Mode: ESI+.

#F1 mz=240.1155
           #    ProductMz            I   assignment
           1      55.0549          492      C4H7+
           2      57.0707          940      C4H9+
           3      59.0501          739     C3H7O+
           4      69.0339          297     C4H5O+
           5      69.0707          534      C5H9+
           6      71.0859          363     C5H11+
           7      81.0709          386      C6H9+
           8      83.0862          326     C6H11+
           9      85.1016          456     C6H13+
          10      95.0862          499     C7H11+
          11      97.1015          348     C7H13+
          12     105.0341          910     C7H5O+
          13     106.0372          999
          14     115.0371          363
          15     164.0795          891
          16     208.0613          417
          17     208.9244          301
          18     213.1203          291
Result: Best ion formula, uncertain: C13H19ClNO+. This spectrum alone may not be enough to confirm it. (p = 0.56). tR 7.9 min.

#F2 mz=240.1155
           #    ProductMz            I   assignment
           1      55.0550          336      C4H7+
           2      57.0707          786      C4H9+
           3      59.0499          380     C3H7O+
           4      67.0550          226      C5H7+
           5      69.0705          638      C5H9+
           6      81.0704          494      C6H9+
           7      89.0606          295
           8      95.0861          539     C7H11+
           9     100.0398          285
          10     105.0338          999     C7H5O+
          11     106.0372          781
          12     110.9003          234
          13     127.0122          396
          14     134.1302          289
          15     140.0479          257
          16     141.0550          290
          17     164.0794          489
          18     222.1202          262
Result: Best ion formula, uncertain: C13H19ClNO+. (p = 0.61). tR 7.9 min.

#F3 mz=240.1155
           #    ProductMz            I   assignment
           1      55.0550          269      C4H7+
           2      57.0707          999      C4H9+
           3      59.0499          267     C3H7O+
           4      67.0548          376      C5H7+
           5      69.0705          561      C5H9+
           6      71.0863          356     C5H11+
           7      83.0862          399     C6H11+
           8      85.1017          258     C6H13+
           9      95.0860          494     C7H11+
          10     105.0340          764     C7H5O+
          11     106.0373          569
          12     109.1013          245     C8H13+
          13     114.0912          239   C6H12NO+
          14     127.0118          307
          15     155.0703          301
          16     163.0755          227
          17     164.0790          810
          18     193.0646          255 C11H12ClN+•
Result: Best ion formula, uncertain: C13H19ClNO+. This spectrum alone may not be enough to confirm it. (p = 0.60). tR 7.9 min.

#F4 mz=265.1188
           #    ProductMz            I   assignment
           1      67.0549          350      C5H7+
           2      79.0548          359 C6H7+ from *c1ccccc1
           3      81.0705          583      C6H9+
           4      85.0653          482     C5H9O+
           5      93.0703          875 C7H9+ from *Cc1ccccc1
           6      95.0496          457     C6H7O+
           7      95.0861          702     C7H11+
           8      97.0652          450     C6H9O+
           9      99.0446          999    C5H7O2+
          10     105.0701          425      C8H9+
          11     107.0858          402     C8H11+
          12     109.0650          534     C7H9O+
          13     119.0856          517     C9H11+
          14     121.1016          337     C9H13+
          15     131.0858          341    C10H11+
          16     159.1172          352    C12H15+
          17     205.1225          414
          18     247.1332          571
Result: Likely Phenylacetylglutamine, NC(=O)CCC(NC(=O)Cc1ccccc1)C(=O)O (C13H16N2O4, [M+H]+). A better scan would help confirm this. (p = 0.73). tR 7.9 min.
Candidates for C13H16N2O4 [M+H]+, with the chance of each: Phenylacetylglutamine, NC(=O)CCC(NC(=O)Cc1ccccc1)C(=O)O, p=0.73 | other, p=0.27

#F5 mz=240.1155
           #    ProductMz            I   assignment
           1      57.0705          375      C4H9+
           2      58.0658          243     C3H8N+
           3      59.0499          530     C3H7O+
           4      67.0547          293      C5H7+
           5      69.0706          382      C5H9+
           6      71.0862          526     C5H11+
           7      81.0705          437      C6H9+
           8      83.0864          252     C6H11+
           9      95.0860          446     C7H11+
          10     105.0338          999     C7H5O+
          11     106.0372          592
          12     114.0914          270   C6H12NO+
          13     127.0125          262
          14     153.0171          237
          15     155.0703          317
          16     163.0756          243
          17     164.0793          460
          18     208.0599          330
Result: Best ion formula, uncertain: C13H19ClNO+. This spectrum alone may not be enough to confirm it. (p = 0.60). tR 8.0 min.

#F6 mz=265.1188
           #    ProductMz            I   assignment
           1      55.0550          523      C4H7+
           2      67.0549          611      C5H7+
           3      69.0705          592      C5H9+
           4      71.0498          548     C4H7O+
           5      81.0706          878      C6H9+
           6      85.0654          551     C5H9O+
           7      93.0703          969 C7H9+ from *Cc1ccccc1
           8      95.0496          687     C6H7O+
           9      95.0858          805     C7H11+
          10      99.0445          999    C5H7O2+
          11     105.0702          473      C8H9+
          12     107.0859          553     C8H11+
          13     109.0651          750     C7H9O+
          14     121.1013          640     C9H13+
          15     135.0808          503
          16     205.1222          567
          17     207.1019          652  C12H15O3+
          18     247.1324          808
Result: Likely Phenylacetylglutamine, NC(=O)CCC(NC(=O)Cc1ccccc1)C(=O)O (C13H16N2O4, [M+H]+). Likely class: Carboxylic acids and derivatives. A better scan would help confirm this. (p = 0.73). tR 7.9 min.
Candidates for C13H16N2O4 [M+H]+, with the chance of each: Phenylacetylglutamine, NC(=O)CCC(NC(=O)Cc1ccccc1)C(=O)O, p=0.73 | other, p=0.27

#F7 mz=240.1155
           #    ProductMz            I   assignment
           1      55.0550          418      C4H7+
           2      57.0707          595      C4H9+
           3      59.0499          549     C3H7O+
           4      71.0861          387     C5H11+
           5      81.0703          295      C6H9+
           6      95.0494          312     C6H7O+
           7      95.0860          410     C7H11+
           8     105.0337          663     C7H5O+
           9     106.0372          738
          10     109.1008          309     C8H13+
          11     127.0130          287
          12     153.9127          261
          13     159.9796          256
          14     164.0788          999
          15     193.0658          234 C11H12ClN+•
          16     222.0846          251
          17     222.1216          247
          18     227.2070          266
Result: Best ion formula, uncertain: C13H19ClNO+. This spectrum alone may not be enough to confirm it. (p = 0.57). tR 7.9 min.

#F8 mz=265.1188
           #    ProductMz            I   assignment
           1      55.0551          469      C4H7+
           2      67.0549          458      C5H7+
           3      81.0705          999      C6H9+
           4      91.0547          428 C7H7+ benzyl/tropylium
           5      93.0703          589 C7H9+ from *Cc1ccccc1
           6      95.0497          598     C6H7O+
           7      95.0857          684     C7H11+
           8      99.0446          594    C5H7O2+
           9     105.0702          467      C8H9+
          10     107.0859          661     C8H11+
          11     109.0650          396     C7H9O+
          12     121.0652          394 C8H9O+ from *C(=O)Cc1ccccc1
          13     145.1012          381    C11H13+
          14     147.0807          380   C10H11O+
          15     159.1169          419    C12H15+
          16     161.0959          424   C11H13O+
          17     205.1223          415
          18     247.1324          476
Result: Likely Phenylacetylglutamine, NC(=O)CCC(NC(=O)Cc1ccccc1)C(=O)O (C13H16N2O4, [M+H]+). A better scan would help confirm this. (p = 0.73). tR 8.0 min.
Candidates for C13H16N2O4 [M+H]+, with the chance of each: Phenylacetylglutamine, NC(=O)CCC(NC(=O)Cc1ccccc1)C(=O)O, p=0.73 | other, p=0.27

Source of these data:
Source given for the study: chemicals
Instrument: Q Exactive Plus
Preparation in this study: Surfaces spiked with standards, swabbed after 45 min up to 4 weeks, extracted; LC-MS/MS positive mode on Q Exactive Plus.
Setting: Metal surface
Material: cyclobenzaprine
Dose: 0.005 uM
Time: 45 min
Dataset: Swabbing Project Massive Documents data
Tags: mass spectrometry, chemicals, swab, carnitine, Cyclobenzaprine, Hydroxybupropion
